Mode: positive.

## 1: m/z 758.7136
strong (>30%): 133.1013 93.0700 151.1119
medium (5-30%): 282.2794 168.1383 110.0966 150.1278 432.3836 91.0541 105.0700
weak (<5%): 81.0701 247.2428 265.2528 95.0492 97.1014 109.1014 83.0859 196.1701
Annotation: By mass alone: 168.1383 C10H18NO+, 151.1119 C10H15O+, 150.1278 C10H16N+, 133.1013 C10H13+, 110.0966 C7H12N+, 105.0700 C8H9+, 93.0700 C7H9+, 91.0541 C7H7+. Ranked ion formulas (unconfirmed): C48H92N3O3+ (100% of fragment height). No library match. tR 11.9 min.

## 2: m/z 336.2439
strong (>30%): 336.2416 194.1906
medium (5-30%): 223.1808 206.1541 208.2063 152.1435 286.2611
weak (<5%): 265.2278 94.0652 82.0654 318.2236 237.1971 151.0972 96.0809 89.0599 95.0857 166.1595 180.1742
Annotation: By mass alone: 166.1595 C11H20N+, 152.1435 C10H18N+, 96.0809 C6H10N+, 95.0857 C7H11+, 94.0652 C6H8N+, 89.0599 C4H9O2+, 82.0654 C5H8N+. No formula scored well. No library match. tR 11.3 min.

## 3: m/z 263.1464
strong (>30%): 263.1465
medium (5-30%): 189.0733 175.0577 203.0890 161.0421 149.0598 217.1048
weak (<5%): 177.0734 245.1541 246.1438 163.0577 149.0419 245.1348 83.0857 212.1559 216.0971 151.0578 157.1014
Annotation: C16H23OS+; most likely C16H22OS as [M+H]+. No structure assigned. Confidence 0.81. tR 9.8 min.
Candidates for C16H22OS [M+H]+, with the chance of each: CC1(C)CCCC2(C)c3ccccc3S(=O)CC12 (in silico) (11%); something else (89%)
Peaks: m/z 83.0857 C6H11+ loss of C10H12OS; m/z 149.0419 C9H9S+ loss of C7H14O; m/z 151.0578 C9H11S+ loss of C7H12O; m/z 157.1014 C12H13+ loss of C4H10OS; m/z 161.0421 C10H9S+ loss of C6H14O; m/z 163.0577 C10H11S+ loss of C6H12O; m/z 175.0577 C11H11S+ loss of C5H12O; m/z 177.0734 C11H13S+ loss of C5H10O; m/z 189.0733 C12H13S+ loss of C4H10O; m/z 203.0890 C13H15S+ loss of C3H8O; m/z 217.1048 C14H17S+ loss of C2H6O; m/z 246.1438 C16H22S+•; m/z 263.1465 precursor

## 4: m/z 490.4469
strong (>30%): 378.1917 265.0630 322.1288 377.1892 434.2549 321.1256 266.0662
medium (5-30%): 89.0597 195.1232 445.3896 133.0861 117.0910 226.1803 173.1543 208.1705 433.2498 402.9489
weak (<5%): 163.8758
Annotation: C28H60NO5+; most likely C28H56O5 as [M+NH4]+. No structure assigned. Some main peaks are unassigned, so the spectrum may be mixed. tR 12.1 min.

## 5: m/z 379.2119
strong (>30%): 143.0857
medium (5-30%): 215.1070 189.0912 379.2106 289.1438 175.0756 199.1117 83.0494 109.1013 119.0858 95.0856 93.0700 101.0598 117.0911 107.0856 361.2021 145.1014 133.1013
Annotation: Composition C21H31O6+; not identified further. This scan alone may not settle the call. Confidence 0.93. tR 8.9 min.
Peaks: m/z 83.0494 C5H7O+; m/z 93.0700 C7H9+; m/z 95.0856 C7H11+; m/z 101.0598 C5H9O2+; m/z 107.0856 C8H11+; m/z 109.1013 C8H13+; m/z 117.0911 C6H13O2+; m/z 119.0858 C9H11+; m/z 133.1013 C10H13+; m/z 143.0857 C11H11+; m/z 145.1014 C11H13+; m/z 175.0756 C11H11O2+; m/z 189.0912 C12H13O2+ loss of C9H18O4; m/z 199.1117 C14H15O+ loss of C7H16O5; m/z 215.1070 C14H15O2+ loss of C7H16O4; m/z 289.1438 C17H21O4+ loss of C4H10O2; m/z 361.2021 C21H29O5+ loss of H2O; m/z 379.2106 precursor

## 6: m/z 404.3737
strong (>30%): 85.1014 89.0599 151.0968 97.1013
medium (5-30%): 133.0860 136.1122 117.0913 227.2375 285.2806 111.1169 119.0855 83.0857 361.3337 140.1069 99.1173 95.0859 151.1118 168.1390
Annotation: Best ion formula, uncertain: C23H50NO4+. Confidence 0.81. tR 11.8 min.
Peaks: m/z 83.0857 C6H11+; m/z 85.1014 C6H13+; m/z 95.0859 C7H11+; m/z 97.1013 C7H13+; m/z 99.1173 C7H15+; m/z 111.1169 C8H15+; m/z 117.0913 C6H13O2+; m/z 119.0855 C9H11+; m/z 136.1122 C9H14N+; m/z 140.1069 C8H14NO+; m/z 151.0968 C6H15O4+; m/z 151.1118 C10H15O+; m/z 168.1390 C10H18NO+; m/z 227.2375 C15H31O+ loss of C8H19NO3

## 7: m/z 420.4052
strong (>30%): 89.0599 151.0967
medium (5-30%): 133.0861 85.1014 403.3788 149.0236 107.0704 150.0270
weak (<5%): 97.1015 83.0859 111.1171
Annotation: [M+NH4]+ of C24H50O4; a weak lead is 2-[2-(2-octadecoxyethoxy)ethoxy]ethanol, CCCCCCCCCCCCCCCCCCOCCOCCOCCO or something close to it. Class: Organooxygen compounds. Confidence 0.65. tR 12.9 min.
Candidates for C24H50O4 [M+NH4]+, with the chance of each: 2-[2-(2-octadecoxyethoxy)ethoxy]ethanol, CCCCCCCCCCCCCCCCCCOCCOCCOCCO (65%); CC(C)CCCCCCCCCCCCCCCOCCOCCOCCO (in silico) (3%); something else (32%)
Peaks: m/z 85.1014 C6H13+; m/z 107.0704 C4H11O3+; m/z 151.0967 C6H15O4+; m/z 403.3788 C24H51O4+ loss of NH3

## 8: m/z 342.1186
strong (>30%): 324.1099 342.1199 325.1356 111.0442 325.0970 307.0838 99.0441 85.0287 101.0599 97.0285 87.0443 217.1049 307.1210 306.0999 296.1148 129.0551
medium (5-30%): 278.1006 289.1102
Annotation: C15H20NO8+; most likely C15H19NO8 as [M+H]+. No structure assigned. tR 1.5 min.

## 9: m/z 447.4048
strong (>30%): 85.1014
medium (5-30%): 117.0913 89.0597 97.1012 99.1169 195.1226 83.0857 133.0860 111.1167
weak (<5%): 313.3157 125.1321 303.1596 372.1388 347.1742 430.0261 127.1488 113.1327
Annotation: [M+H]+ of C26H54O5; a weak lead is 2-[2-[2-(2-octadecoxyethoxy)ethoxy]ethoxy]ethanol, CCCCCCCCCCCCCCCCCCOCCOCCOCCOCCO or something close to it. Class: Organooxygen compounds. Confidence 0.51. tR 12.8 min.
Candidates for C26H54O5 [M+H]+, with the chance of each: 2-[2-[2-(2-octadecoxyethoxy)ethoxy]ethoxy]ethanol, CCCCCCCCCCCCCCCCCCOCCOCCOCCOCCO (24%); 1-[2-[2-[2-(2-ethoxyethoxy)ethoxy]ethoxy]ethoxy]hexadecane, CCCCCCCCCCCCCCCCOCCOCCOCCOCCOCC (5%); CCCCCCCCCCCCCCOCC(C)OCC(C)OCC(C)OCC(C)O (in silico) (4%); something else (67%)
Peaks: m/z 83.0857 C6H11+; m/z 85.1014 C6H13+; m/z 97.1012 C7H13+; m/z 99.1169 C7H15+; m/z 111.1167 C8H15+; m/z 117.0913 C6H13O2+; m/z 195.1226 C8H19O5+

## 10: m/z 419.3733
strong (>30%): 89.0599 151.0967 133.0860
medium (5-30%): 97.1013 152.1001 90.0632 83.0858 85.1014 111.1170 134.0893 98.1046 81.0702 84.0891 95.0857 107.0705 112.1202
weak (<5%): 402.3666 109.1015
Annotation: Likely 2-[2-[2-(2-hexadecoxyethoxy)ethoxy]ethoxy]ethanol, CCCCCCCCCCCCCCCCOCCOCCOCCOCCO or a close isomer (C24H50O5, [M+H]+). Confidence 0.70. tR 12.1 min.
Candidates for C24H50O5 [M+H]+, with the chance of each: 2-[2-[2-(2-hexadecoxyethoxy)ethoxy]ethoxy]ethanol, CCCCCCCCCCCCCCCCOCCOCCOCCOCCO (70%); something else (30%)
Peaks: m/z 81.0702 C6H9+; m/z 83.0858 C6H11+; m/z 85.1014 C6H13+; m/z 95.0857 C7H11+; m/z 97.1013 C7H13+; m/z 107.0705 C4H11O3+; m/z 111.1170 C8H15+; m/z 151.0967 C6H15O4+

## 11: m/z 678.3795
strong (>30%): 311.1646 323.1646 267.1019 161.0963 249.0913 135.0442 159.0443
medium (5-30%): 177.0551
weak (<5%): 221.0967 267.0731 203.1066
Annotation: Ranked ion formulas (unconfirmed): C43H52NO6+ (93% of fragment height). Top candidate: [M+H]+ of C43H51NO6. Under C43H52NO6+: main product ions: 323.1646 C21H23O3+, 311.1646 C20H23O3+, 267.1019 C17H15O3+, 249.0913 C17H13O2+, 221.0967 C16H13O+, 177.0551 C10H9O3+, 161.0963 C11H13O+, 159.0443 C10H7O2+, 135.0442 C8H7O2+. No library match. tR 11.3 min.

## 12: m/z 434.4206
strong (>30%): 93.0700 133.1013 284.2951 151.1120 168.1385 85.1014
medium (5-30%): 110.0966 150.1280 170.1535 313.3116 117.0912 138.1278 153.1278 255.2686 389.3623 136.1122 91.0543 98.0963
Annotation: By mass alone: 168.1385 C10H18NO+, 153.1278 C10H17O+, 151.1120 C10H15O+, 150.1280 C10H16N+, 138.1278 C9H16N+, 136.1122 C9H14N+, 133.1013 C10H13+, 117.0912 C6H13O2+, 110.0966 C7H12N+, 98.0963 C6H12N+, 93.0700 C7H9+, 91.0543 C7H7+, 85.1014 C6H13+. No formula scored well. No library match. tR 12.5 min.

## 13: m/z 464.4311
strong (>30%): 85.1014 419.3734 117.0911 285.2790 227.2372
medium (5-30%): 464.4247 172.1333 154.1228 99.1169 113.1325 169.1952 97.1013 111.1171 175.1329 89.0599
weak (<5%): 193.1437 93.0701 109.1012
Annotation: Mass differences fit C2H7N to 419.3734. By mass alone: 172.1333 C9H18NO2+, 169.1952 C12H25+, 154.1228 C9H16NO+, 117.0911 C6H13O2+, 113.1325 C8H17+, 111.1171 C8H15+, 99.1169 C7H15+, 97.1013 C7H13+, 89.0599 C4H9O2+, 85.1014 C6H13+. No formula scored well. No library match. tR 12.0 min.

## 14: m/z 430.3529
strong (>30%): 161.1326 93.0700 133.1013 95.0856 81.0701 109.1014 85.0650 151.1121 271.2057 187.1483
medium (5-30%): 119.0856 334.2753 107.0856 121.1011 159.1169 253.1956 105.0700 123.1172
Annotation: Best ion formula, uncertain: C24H48NO5+. This ion alone may not settle the call. Confidence 0.74. tR 10.7 min.
Peaks: m/z 81.0701 C6H9+; m/z 85.0650 C5H9O+; m/z 93.0700 C7H9+; m/z 95.0856 C7H11+; m/z 105.0700 C8H9+; m/z 107.0856 C8H11+; m/z 109.1014 C8H13+; m/z 119.0856 C9H11+; m/z 121.1011 C9H13+; m/z 123.1172 C9H15+; m/z 133.1013 C10H13+; m/z 151.1121 C10H15O+; m/z 159.1169 C12H15+; m/z 161.1326 C12H17+; m/z 187.1483 C14H19+; m/z 334.2753 C21H36NO2+ loss of C3H12O3

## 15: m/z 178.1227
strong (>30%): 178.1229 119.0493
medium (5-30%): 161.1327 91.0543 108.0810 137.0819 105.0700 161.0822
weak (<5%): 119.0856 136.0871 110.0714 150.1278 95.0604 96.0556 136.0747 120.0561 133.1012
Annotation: C11H16NO+; most likely C11H15NO as [M+H]+. No structure assigned. Confidence 0.89. tR 13.1 min.
Peaks: m/z 91.0543 C7H7+ loss of C4H9NO; m/z 105.0700 C8H9+ loss of C3H7NO; m/z 108.0810 C7H10N+ loss of C4H6O; m/z 119.0493 C8H7O+ loss of C3H9N; m/z 119.0856 C9H11+ loss of C2H5NO; m/z 150.1278 C10H16N+ loss of CO; m/z 178.1229 precursor

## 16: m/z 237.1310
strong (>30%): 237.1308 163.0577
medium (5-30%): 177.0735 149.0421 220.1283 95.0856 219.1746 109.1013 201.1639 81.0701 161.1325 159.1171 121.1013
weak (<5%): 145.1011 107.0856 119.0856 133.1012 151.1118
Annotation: C14H21OS+; most likely C14H20OS as [M+H]+. No structure assigned. Confidence 0.77. tR 9.3 min.
Peaks: m/z 81.0701 C6H9+ loss of C8H12OS; m/z 95.0856 C7H11+ loss of C7H10OS; m/z 107.0856 C8H11+ loss of C6H10OS; m/z 109.1013 C8H13+ loss of C6H8OS; m/z 119.0856 C9H11+ loss of C5H10OS; m/z 121.1013 C9H13+ loss of C5H8OS; m/z 133.1012 C10H13+ loss of C4H8OS; m/z 145.1011 C11H13+ loss of C3H8OS; m/z 149.0421 C9H9S+ loss of C5H12O; m/z 151.1118 C10H15O+ loss of C4H6S; m/z 159.1171 C12H15+ loss of C2H6OS; m/z 161.1325 C12H17+ loss of C2H4OS; m/z 163.0577 C10H11S+ loss of C4H10O; m/z 177.0735 C11H13S+ loss of C3H8O; m/z 220.1283 C14H20S+•; m/z 237.1308 precursor

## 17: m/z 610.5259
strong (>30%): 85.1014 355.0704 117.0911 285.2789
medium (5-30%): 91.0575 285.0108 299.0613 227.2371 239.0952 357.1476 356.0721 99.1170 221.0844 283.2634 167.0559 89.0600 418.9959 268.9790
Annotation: C33H72NO8+; most likely C33H68O8 as [M+NH4]+. No structure assigned. Class: Organooxygen compounds. This scan alone may not settle the call. Confidence 0.88. tR 13.1 min.
Candidates for C33H68O8 [M+NH4]+, with the chance of each: CCCCCCCCCCCCOCC(C)OCC(C)OCC(C)OCC(C)OCC(C)OCC(C)OCC(C)O (in silico) (16%); something else (84%)
Peaks: m/z 85.1014 C6H13+; m/z 99.1170 C7H15+; m/z 117.0911 C6H13O2+; m/z 167.0559 C5H11O6+; m/z 227.2371 C15H31O+; m/z 283.2634 C18H35O2+; m/z 285.2789 C18H37O2+

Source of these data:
Source given for the study: environmental samples
MS platform: Q Exactive
Study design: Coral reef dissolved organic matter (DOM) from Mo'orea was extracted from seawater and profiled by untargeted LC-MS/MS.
Material: seawater DOM (PPL extract)
Method: Q Exactive LC-MS/MS, PPL extract
Setting: coral reef, Mo'orea
Data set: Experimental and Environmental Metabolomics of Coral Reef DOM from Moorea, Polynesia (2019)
